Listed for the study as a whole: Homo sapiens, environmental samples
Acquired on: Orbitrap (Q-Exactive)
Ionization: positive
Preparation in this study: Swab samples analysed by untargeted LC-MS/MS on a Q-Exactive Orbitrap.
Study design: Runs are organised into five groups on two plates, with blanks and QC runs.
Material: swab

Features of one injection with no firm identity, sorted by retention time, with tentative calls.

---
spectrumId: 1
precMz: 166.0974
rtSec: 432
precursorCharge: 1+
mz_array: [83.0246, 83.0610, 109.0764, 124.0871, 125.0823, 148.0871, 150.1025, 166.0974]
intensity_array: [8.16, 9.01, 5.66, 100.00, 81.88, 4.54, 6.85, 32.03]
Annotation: Ion C8H12N3O+, likely [M+H]+ of C8H11N3O; structure open. (p = 0.88).
Structure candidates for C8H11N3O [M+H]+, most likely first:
0.09 N-(2,5-dimethylpyrimidin-4-yl)acetamide, CC(=O)Nc1nc(C)ncc1C (in silico)
0.04 CC(=O)Nc1cnc(C)nc1C (in silico)
0.04 CC(=O)Nc1nc(C)cnc1C (in silico)
0.83 something else
Peak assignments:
166.0974 = C8H12N3O+ precursor
148.0871 = C8H10N3+ (loss of H2O)
124.0871 = C6H10N3+ (loss of C2H2O)
109.0764 = C6H9N2+ (loss of C2H3NO)
83.0610 = C4H7N2+ (loss of C4H5NO)
83.0246 = C3H3N2O+ (loss of C5H9N)

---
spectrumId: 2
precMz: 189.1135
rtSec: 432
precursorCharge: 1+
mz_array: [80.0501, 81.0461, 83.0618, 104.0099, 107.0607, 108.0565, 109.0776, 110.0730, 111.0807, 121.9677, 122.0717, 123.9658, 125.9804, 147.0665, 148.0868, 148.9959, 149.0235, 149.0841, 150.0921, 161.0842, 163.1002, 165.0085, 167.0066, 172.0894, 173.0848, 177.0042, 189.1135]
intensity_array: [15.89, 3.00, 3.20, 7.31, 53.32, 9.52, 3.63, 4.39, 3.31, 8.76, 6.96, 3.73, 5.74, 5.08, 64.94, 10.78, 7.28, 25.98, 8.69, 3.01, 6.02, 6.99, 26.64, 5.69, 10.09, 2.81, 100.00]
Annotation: Ion formula probably C10H13N4+. (p = 0.88).
Peak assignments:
189.1135 = C10H13N4+ precursor
148.0868 = C8H10N3+ (loss of C2H3N)
147.0665 = C7H7N4+ (loss of C3H6)
122.0717 = C6H8N3+ (loss of C4H5N)
108.0565 = C5H6N3+ (loss of C5H7N)
107.0607 = C6H7N2+ (loss of C4H6N2)
80.0501 = C5H6N+

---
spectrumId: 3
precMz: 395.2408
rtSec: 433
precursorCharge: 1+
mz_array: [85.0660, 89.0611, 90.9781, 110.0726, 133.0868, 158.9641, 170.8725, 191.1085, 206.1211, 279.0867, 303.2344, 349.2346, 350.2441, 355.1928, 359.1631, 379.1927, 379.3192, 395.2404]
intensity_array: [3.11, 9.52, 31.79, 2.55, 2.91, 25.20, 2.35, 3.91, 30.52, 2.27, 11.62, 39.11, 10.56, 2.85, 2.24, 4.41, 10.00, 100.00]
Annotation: Ion formula probably C20H36NaO6+. This scan alone may not settle the call.

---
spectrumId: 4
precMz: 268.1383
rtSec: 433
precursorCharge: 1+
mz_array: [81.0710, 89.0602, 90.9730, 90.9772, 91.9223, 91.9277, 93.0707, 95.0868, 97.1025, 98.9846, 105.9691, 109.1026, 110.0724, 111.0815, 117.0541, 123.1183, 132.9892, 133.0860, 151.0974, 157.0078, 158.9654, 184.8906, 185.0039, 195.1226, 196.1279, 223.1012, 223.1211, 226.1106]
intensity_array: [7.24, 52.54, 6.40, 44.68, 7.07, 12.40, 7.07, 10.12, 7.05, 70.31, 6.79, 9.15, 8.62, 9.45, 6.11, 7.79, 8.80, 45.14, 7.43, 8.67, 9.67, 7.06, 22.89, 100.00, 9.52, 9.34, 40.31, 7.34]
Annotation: Ion formula probably C10H22NO7+. The call may need more than this one scan. (p = 0.55).
Peak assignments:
195.1226 = C8H19O5+ (loss of C2H3NO2)
151.0974 = C6H15O4+
133.0860 = C6H13O3+
117.0541 = C5H9O3+
111.0815 = C7H11O+
95.0868 = C7H11+
93.0707 = C7H9+
89.0602 = C4H9O2+
81.0710 = C6H9+

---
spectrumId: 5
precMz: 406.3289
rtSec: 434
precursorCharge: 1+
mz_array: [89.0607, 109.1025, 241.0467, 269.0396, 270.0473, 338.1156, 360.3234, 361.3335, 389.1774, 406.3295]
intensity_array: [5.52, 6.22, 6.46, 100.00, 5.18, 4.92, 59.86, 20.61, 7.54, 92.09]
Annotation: Ion formula probably C23H45NNaO3+. This scan alone may not settle the call.

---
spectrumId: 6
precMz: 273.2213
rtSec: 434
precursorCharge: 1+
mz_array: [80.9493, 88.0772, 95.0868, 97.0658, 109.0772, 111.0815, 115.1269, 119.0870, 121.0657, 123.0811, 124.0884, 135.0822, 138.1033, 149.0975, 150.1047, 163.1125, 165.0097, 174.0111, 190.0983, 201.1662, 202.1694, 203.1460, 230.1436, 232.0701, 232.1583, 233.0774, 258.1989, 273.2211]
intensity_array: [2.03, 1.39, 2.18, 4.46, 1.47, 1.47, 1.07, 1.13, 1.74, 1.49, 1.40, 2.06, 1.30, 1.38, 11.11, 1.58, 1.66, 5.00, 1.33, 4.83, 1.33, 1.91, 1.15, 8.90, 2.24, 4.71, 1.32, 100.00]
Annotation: Ion C19H29O+, likely [M+H]+ of C19H28O; structure open.

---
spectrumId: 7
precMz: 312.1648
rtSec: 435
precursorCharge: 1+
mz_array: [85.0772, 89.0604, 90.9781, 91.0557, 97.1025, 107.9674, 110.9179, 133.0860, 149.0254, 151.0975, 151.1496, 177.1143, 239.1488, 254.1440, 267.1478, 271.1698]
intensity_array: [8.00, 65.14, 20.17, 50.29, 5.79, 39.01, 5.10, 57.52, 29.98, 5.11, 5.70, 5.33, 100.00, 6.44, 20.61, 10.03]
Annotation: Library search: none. Ranked ion formulas (unconfirmed): C12H26NO8+ (38% of fragment height). Fragments with one fitting formula: 89.0604 C4H9O2+.

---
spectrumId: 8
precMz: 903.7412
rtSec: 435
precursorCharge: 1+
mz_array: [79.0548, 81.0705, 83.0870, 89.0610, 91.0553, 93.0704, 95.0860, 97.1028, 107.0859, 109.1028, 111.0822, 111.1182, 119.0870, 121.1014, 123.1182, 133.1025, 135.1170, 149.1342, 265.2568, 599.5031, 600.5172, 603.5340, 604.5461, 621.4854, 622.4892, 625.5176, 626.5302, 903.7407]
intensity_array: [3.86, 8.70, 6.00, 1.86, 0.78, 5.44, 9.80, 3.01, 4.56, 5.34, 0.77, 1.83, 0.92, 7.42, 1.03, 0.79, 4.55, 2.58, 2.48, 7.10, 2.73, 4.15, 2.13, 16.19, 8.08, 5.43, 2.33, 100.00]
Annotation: Ion C57H100NaO6+, likely [M+Na]+ of C57H100O6; structure open. Likely class: Glycerolipids. (p = 0.81).
Peak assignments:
903.7407 = C57H100NaO6+ precursor
626.5302 = C41H70O4+•
625.5176 = C39H70NaO4+
621.4854 = C39H66NaO4+
604.5461 = C39H72O4+•
135.1170 = C10H15+
133.1025 = C10H13+
121.1014 = C9H13+
107.0859 = C8H11+
95.0860 = C7H11+
93.0704 = C7H9+
91.0553 = C7H7+
81.0705 = C6H9+
79.0548 = C6H7+

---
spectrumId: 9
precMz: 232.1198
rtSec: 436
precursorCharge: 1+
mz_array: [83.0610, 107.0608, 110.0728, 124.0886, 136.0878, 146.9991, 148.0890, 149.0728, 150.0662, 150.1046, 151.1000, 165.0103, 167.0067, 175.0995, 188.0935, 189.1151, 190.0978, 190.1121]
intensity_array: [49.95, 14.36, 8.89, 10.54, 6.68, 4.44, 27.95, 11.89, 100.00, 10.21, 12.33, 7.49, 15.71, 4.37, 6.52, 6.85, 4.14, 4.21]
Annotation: Ion formula probably C11H14N5O+. This ion alone may not settle the call. (p = 0.82).
Peak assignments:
190.0978 = C10H12N3O+ (loss of CH2N2)
188.0935 = C9H10N5+ (loss of C2H4O)
151.1000 = C9H13NO+•
150.0662 = C7H8N3O+ (loss of C4H6N2)
136.0878 = C7H10N3+ (loss of C4H4N2O)
107.0608 = C6H7N2+
83.0610 = C4H7N2+

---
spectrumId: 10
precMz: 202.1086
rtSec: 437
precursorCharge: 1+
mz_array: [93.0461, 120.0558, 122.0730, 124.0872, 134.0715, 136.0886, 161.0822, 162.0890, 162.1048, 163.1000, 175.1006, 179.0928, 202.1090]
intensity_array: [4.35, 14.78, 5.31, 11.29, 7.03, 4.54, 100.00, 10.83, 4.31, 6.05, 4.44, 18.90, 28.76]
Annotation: The ion is C10H12N5+. This scan alone may not settle the call. (p = 0.98).
Peak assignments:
202.1090 = C10H12N5+ precursor
161.0822 = C8H9N4+ (loss of C2H3N)
134.0715 = C7H8N3+ (loss of C3H4N2)
124.0872 = C6H10N3+ (loss of C4H2N2)
120.0558 = C6H6N3+ (loss of C4H6N2)

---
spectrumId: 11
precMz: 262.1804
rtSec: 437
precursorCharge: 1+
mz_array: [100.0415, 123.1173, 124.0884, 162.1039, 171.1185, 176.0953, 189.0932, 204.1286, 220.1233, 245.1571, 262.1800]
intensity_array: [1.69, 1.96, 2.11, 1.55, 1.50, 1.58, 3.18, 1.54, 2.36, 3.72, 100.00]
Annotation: Ion formula probably C16H24NO2+.

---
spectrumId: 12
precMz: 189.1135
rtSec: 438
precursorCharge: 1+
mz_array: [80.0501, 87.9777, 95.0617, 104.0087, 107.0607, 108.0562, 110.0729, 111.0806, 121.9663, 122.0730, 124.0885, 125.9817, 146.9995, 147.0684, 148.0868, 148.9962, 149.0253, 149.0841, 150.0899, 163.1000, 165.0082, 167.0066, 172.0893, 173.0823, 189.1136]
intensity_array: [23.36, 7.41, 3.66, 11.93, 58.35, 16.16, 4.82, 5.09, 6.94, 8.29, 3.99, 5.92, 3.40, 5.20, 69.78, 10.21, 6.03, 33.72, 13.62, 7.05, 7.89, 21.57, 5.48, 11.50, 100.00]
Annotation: Ion formula probably C10H13N4+. (p = 0.88).
Peak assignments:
189.1136 = C10H13N4+ precursor
173.0823 = C9H9N4+ (loss of CH4)
148.0868 = C8H10N3+ (loss of C2H3N)
108.0562 = C5H6N3+ (loss of C5H7N)
107.0607 = C6H7N2+ (loss of C4H6N2)
95.0617 = C5H7N2+ (loss of C5H6N2)
80.0501 = C5H6N+

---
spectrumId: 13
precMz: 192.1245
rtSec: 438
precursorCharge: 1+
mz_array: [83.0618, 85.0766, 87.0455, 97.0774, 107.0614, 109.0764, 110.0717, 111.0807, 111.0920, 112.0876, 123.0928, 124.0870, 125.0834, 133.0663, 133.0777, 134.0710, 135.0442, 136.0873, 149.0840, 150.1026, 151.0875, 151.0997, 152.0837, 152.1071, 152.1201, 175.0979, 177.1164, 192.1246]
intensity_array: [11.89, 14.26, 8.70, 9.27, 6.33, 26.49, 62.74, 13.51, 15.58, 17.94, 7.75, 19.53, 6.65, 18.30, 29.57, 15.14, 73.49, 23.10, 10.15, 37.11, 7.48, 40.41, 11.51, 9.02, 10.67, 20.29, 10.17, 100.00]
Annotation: The ion is C9H14N5+.

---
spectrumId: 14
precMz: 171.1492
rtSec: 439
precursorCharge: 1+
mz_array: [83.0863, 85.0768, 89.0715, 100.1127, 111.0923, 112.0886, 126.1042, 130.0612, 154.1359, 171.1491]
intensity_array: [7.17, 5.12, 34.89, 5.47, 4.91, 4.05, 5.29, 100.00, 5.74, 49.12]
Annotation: Ion C9H19N2O+, likely [M+H]+ of C9H18N2O; structure open. Some main peaks are unassigned, so the spectrum may be mixed.

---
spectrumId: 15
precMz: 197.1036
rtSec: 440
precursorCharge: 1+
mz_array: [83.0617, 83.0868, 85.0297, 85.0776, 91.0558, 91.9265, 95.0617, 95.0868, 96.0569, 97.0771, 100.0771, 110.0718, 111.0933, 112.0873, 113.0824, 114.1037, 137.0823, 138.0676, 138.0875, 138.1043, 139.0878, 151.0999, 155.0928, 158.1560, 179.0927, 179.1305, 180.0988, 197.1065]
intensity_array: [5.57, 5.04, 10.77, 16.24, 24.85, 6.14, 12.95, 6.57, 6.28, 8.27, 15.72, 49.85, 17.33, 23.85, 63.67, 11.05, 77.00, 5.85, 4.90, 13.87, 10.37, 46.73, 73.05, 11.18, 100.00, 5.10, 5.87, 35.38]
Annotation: Ion C8H13N4O2+, likely [M+H]+ of C8H12N4O2; structure open. (p = 0.87).
Peak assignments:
179.0927 = C8H11N4O+ (loss of H2O)
155.0928 = C6H11N4O+ (loss of C2H2O)
139.0878 = C7H11N2O+ (loss of CH2N2O)
137.0823 = C6H9N4+ (loss of C2H4O2)
114.1037 = C5H12N3+ (loss of C3HNO2)
113.0824 = C4H9N4+ (loss of C4H4O2)
112.0873 = C5H10N3+ (loss of C3H3NO2)
110.0718 = C5H8N3+ (loss of C3H5NO2)
97.0771 = C5H9N2+
85.0297 = C4H5O2+

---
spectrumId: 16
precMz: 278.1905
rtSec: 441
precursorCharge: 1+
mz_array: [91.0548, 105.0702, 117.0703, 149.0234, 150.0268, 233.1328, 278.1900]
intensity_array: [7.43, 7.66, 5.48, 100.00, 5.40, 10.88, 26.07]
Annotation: The ion is C20H24N+. Some main peaks are unassigned, so the spectrum may be mixed.

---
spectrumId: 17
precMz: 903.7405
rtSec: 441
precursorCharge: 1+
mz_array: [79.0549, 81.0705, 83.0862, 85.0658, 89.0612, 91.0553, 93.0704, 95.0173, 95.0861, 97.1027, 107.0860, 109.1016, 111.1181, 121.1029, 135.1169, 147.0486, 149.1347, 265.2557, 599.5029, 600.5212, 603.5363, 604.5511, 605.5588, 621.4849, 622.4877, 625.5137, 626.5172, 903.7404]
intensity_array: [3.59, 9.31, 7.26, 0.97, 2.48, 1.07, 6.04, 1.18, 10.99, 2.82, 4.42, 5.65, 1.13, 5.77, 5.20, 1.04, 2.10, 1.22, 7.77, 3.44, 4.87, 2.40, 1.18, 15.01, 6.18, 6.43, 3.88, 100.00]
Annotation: Ion C57H100NaO6+, likely [M+Na]+ of C57H100O6; structure open. Likely class: Glycerolipids. (p = 0.80).
Peak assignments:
903.7404 = C57H100NaO6+ precursor
621.4849 = C39H66NaO4+
135.1169 = C10H15+
111.1181 = C8H15+
109.1016 = C8H13+
107.0860 = C8H11+
95.0861 = C7H11+
93.0704 = C7H9+
91.0553 = C7H7+
85.0658 = C5H9O+
83.0862 = C6H11+
81.0705 = C6H9+
79.0549 = C6H7+

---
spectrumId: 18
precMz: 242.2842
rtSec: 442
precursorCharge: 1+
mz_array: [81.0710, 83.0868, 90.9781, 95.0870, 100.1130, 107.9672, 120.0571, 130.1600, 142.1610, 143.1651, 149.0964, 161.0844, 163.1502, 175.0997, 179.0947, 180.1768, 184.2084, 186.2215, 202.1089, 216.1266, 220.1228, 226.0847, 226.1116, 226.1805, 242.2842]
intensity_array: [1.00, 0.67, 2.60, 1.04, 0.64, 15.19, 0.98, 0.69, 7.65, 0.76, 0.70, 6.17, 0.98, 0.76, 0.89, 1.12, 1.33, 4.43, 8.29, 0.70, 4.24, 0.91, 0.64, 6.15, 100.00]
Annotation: The ion is C16H36N+.

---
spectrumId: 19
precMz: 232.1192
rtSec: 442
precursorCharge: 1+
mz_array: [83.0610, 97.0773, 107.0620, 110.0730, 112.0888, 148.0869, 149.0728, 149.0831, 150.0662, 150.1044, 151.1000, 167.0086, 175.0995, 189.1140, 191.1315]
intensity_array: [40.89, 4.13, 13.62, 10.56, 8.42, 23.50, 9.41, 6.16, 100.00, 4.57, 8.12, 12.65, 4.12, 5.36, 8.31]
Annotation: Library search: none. Ranked ion formulas (unconfirmed): C11H14N5O+ (67% of fragment height). The first would be C11H13N5O as [M+H]+. Assuming C11H14N5O+: fragments: 189.1140 C10H13N4+, 150.0662 C7H8N3O+, 149.0831 C7H9N4+, 148.0869 C8H10N3+, 97.0773 C5H9N2+, 83.0610 C4H7N2+.
